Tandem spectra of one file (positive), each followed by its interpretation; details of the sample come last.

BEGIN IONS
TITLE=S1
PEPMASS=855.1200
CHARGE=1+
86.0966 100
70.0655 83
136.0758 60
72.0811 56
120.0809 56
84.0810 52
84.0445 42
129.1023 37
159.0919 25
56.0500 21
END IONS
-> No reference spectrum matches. No confident formula. Small ions: 159.0919 C10H11N2+, 136.0758 C8H10NO+, 129.1023 C6H13N2O+, 120.0809 C8H10N+, 86.0966 C5H12N+, 84.0810 C5H10N+, 84.0445 C4H6NO+, 72.0811 C4H10N+, 70.0655 C4H8N+, 56.0500 C3H6N+. Commonly read as 159.0919 (tryptophan immonium), 136.0758 (tyrosine immonium), 120.0809 (phenylalanine immonium), though other structures fit. Retention time: 290 s.

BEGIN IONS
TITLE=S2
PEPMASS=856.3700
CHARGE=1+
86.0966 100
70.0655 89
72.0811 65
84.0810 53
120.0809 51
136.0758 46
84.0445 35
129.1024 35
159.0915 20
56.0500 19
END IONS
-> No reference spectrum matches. No confident formula. Small ions: 159.0915 C10H11N2+, 136.0758 C8H10NO+, 129.1024 C6H13N2O+, 120.0809 C8H10N+, 86.0966 C5H12N+, 84.0810 C5H10N+, 84.0445 C4H6NO+, 72.0811 C4H10N+, 70.0655 C4H8N+, 56.0500 C3H6N+. Commonly read as 159.0915 (tryptophan immonium), 136.0758 (tyrosine immonium), 120.0809 (phenylalanine immonium), though other structures fit. Retention time: 291 s.

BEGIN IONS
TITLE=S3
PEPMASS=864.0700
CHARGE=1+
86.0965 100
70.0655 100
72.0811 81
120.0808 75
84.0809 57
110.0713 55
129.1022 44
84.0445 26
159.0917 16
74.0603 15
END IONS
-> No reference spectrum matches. No confident formula. Small ions: 159.0917 C10H11N2+, 129.1022 C6H13N2O+, 120.0808 C8H10N+, 110.0713 C5H8N3+, 86.0965 C5H12N+, 84.0809 C5H10N+, 84.0445 C4H6NO+, 74.0603 C3H8NO+, 72.0811 C4H10N+, 70.0655 C4H8N+. Commonly read as 159.0917 (tryptophan immonium), 120.0808 (phenylalanine immonium), 110.0713 (histidine immonium), though other structures fit. Retention time: 272 s.

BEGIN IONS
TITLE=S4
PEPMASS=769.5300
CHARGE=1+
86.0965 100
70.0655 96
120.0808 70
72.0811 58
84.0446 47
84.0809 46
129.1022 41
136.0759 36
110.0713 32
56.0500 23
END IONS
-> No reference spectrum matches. No confident formula. Small ions: 136.0759 C8H10NO+, 129.1022 C6H13N2O+, 120.0808 C8H10N+, 110.0713 C5H8N3+, 86.0965 C5H12N+, 84.0809 C5H10N+, 84.0446 C4H6NO+, 72.0811 C4H10N+, 70.0655 C4H8N+, 56.0500 C3H6N+. Commonly read as 136.0759 (tyrosine immonium), 120.0808 (phenylalanine immonium), 110.0713 (histidine immonium), though other structures fit. Retention time: 305 s.

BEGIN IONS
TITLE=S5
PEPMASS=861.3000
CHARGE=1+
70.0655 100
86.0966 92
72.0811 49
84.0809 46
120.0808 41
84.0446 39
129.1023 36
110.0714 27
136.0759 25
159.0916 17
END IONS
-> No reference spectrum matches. No confident formula. Small ions: 159.0916 C10H11N2+, 136.0759 C8H10NO+, 129.1023 C6H13N2O+, 120.0808 C8H10N+, 110.0714 C5H8N3+, 86.0966 C5H12N+, 84.0809 C5H10N+, 84.0446 C4H6NO+, 72.0811 C4H10N+, 70.0655 C4H8N+. Commonly read as 159.0916 (tryptophan immonium), 136.0759 (tyrosine immonium), 120.0808 (phenylalanine immonium), though other structures fit. Retention time: 293 s.

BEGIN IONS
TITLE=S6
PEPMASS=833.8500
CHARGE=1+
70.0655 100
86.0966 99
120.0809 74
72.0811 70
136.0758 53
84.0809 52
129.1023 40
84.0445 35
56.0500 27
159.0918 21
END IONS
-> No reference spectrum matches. No confident formula. Small ions: 159.0918 C10H11N2+, 136.0758 C8H10NO+, 129.1023 C6H13N2O+, 120.0809 C8H10N+, 86.0966 C5H12N+, 84.0809 C5H10N+, 84.0445 C4H6NO+, 72.0811 C4H10N+, 70.0655 C4H8N+, 56.0500 C3H6N+. Commonly read as 159.0918 (tryptophan immonium), 136.0758 (tyrosine immonium), 120.0809 (phenylalanine immonium), though other structures fit. Retention time: 302 s.

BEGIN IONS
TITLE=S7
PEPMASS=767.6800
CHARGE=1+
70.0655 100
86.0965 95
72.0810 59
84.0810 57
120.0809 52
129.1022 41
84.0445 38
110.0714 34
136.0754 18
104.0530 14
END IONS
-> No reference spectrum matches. No confident formula. Small ions: 120.0809 C8H10N+, 110.0714 C5H8N3+, 86.0965 C5H12N+, 84.0810 C5H10N+, 84.0445 C4H6NO+, 72.0810 C4H10N+, 70.0655 C4H8N+. Commonly read as 120.0809 (phenylalanine immonium), 110.0714 (histidine immonium), 86.0965 (leucine or isoleucine immonium), though other structures fit. Retention time: 296 s.

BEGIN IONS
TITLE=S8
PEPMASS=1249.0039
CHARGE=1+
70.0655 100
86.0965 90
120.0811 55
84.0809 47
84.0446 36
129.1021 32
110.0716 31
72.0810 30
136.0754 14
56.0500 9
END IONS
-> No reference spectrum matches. No confident formula. Small ions: 120.0811 C8H10N+, 86.0965 C5H12N+, 84.0809 C5H10N+, 84.0446 C4H6NO+, 72.0810 C4H10N+, 70.0655 C4H8N+, 56.0500 C3H6N+. Commonly read as 120.0811 (phenylalanine immonium), 86.0965 (leucine or isoleucine immonium), 84.0809 (lysine or pipecolate immonium), though other structures fit. Retention time: 291 s.

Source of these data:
Sample origin: Mus musculus
Mass spectrometer: Q Exactive
Study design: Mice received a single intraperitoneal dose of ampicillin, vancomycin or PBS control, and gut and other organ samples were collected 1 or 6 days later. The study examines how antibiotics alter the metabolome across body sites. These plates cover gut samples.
Sample metadata: extract: methanol-water (1:1); method: reverse phase C18, positive ESI, Q Exactive; material: liver
Data set: ABX 3D Mouse Plates 1-16
